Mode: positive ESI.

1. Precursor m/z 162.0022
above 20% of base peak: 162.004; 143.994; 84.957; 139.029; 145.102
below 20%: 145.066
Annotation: Reads as inorganic or metal-containing ion. This scan alone may not settle the call. tR 2.3 min.

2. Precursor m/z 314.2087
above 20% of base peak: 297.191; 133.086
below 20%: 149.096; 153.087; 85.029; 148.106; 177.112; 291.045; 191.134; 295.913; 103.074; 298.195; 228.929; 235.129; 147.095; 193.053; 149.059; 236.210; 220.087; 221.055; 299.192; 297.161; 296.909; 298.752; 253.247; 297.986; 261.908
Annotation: Small ions: 148.106 C5H14N3O2+, 85.029 C4H5O2+. No confident formula. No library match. tR 2.5 min.

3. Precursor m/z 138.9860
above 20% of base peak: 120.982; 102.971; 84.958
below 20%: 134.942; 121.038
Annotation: Reads as inorganic or metal-containing ion. This scan alone may not settle the call. tR 2.0 min.

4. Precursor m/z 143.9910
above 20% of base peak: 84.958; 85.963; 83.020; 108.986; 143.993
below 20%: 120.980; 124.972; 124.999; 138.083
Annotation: Reads as inorganic or metal-containing ion. This scan alone may not settle the call. tR 1.3 min.

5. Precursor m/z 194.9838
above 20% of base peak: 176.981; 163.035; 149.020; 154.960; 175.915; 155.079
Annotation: Reads as inorganic or metal-containing ion. This scan alone may not settle the call. tR 1.1 min.

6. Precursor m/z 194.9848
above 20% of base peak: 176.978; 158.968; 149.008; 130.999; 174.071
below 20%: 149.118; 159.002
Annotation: Reads as inorganic or metal-containing ion. This scan alone may not settle the call. tR 1.7 min.

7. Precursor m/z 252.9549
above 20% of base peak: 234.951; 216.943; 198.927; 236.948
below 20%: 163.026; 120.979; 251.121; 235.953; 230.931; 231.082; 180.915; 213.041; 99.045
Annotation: Reads as inorganic or metal-containing ion. tR 2.4 min.

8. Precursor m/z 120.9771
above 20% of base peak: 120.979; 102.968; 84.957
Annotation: Reads as inorganic or metal-containing ion. This scan alone may not settle the call. tR 1.5 min.

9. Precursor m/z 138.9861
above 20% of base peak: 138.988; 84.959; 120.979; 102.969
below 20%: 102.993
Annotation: Reads as inorganic or metal-containing ion. This scan alone may not settle the call. tR 0.9 min.

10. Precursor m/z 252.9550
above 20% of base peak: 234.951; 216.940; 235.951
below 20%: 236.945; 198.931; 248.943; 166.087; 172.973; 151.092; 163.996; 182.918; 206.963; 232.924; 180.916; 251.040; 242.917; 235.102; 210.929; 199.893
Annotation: Reads as inorganic or metal-containing ion. tR 1.0 min.

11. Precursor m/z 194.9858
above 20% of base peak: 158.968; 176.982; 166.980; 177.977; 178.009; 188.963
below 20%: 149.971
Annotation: Reads as inorganic or metal-containing ion. This scan alone may not settle the call. tR 1.0 min.

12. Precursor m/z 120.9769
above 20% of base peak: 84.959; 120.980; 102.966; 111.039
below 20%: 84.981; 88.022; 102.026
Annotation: Reads as inorganic or metal-containing ion. This scan alone may not settle the call. tR 2.2 min.

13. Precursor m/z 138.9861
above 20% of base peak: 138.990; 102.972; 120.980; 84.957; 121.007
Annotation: Reads as inorganic or metal-containing ion. This scan alone may not settle the call. tR 1.4 min.

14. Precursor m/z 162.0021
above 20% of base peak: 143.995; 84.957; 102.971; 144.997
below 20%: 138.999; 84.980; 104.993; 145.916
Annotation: Reads as inorganic or metal-containing ion. This scan alone may not settle the call. tR 1.6 min.

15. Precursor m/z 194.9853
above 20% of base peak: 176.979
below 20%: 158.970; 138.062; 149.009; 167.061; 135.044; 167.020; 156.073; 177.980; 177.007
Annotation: Reads as inorganic or metal-containing ion. This scan alone may not settle the call. tR 2.2 min.

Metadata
Organism or sample type: Homo sapiens
Acquired on: maXis
Sample: method: C18 reverse phase, ESI positive, maXis; extract: ethanol-water 1:1; material: facial skin swab; clinical group: healthy
Project: Shiseido skin samples
